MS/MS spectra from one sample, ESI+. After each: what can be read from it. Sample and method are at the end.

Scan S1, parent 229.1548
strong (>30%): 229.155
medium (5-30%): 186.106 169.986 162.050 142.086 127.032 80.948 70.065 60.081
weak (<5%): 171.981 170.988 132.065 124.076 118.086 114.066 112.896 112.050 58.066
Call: Composition C11H21N2O3+; not identified further. A better scan would help confirm this. Elutes at 18 s.

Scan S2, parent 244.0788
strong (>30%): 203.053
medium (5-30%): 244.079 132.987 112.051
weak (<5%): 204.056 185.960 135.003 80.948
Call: C8H15NNaO6+; most likely C8H15NO6 as [M+Na]+. No structure assigned. A better scan would help confirm this. Confidence 0.93. Elutes at 18 s.
Ranked candidates for C8H15NO6 [M+Na]+: N-acetylglucosamine, CC(=O)NC1C(O)OC(CO)C(O)C1O: 5%; N#CCC(O)C(O)C(O)C(O)C(O)CO (in silico): 4%; N-Acetyl-D-Mannosamine, CC(=O)NC(C=O)C(O)C(O)C(O)CO: 4%; 2-ethanimidoyl-6-(hydroxymethyl)oxane-2,3,4,5-tetrol, CC(=N)C1(O)OC(CO)C(O)C(O)C1O: 3%; none of these: 84%
Peak assignments: 203.053 C6H12NaO6+ loss of C2H3N; 244.079 C8H15NNaO6+ precursor

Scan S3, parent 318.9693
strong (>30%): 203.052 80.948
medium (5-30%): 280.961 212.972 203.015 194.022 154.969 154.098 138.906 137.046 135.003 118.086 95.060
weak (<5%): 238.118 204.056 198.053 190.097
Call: Precursor loses C6H12O6 to 138.906. By mass alone: 118.086 C5H12NO2+, 95.060 C5H7N2+. Elutes at 20 s.
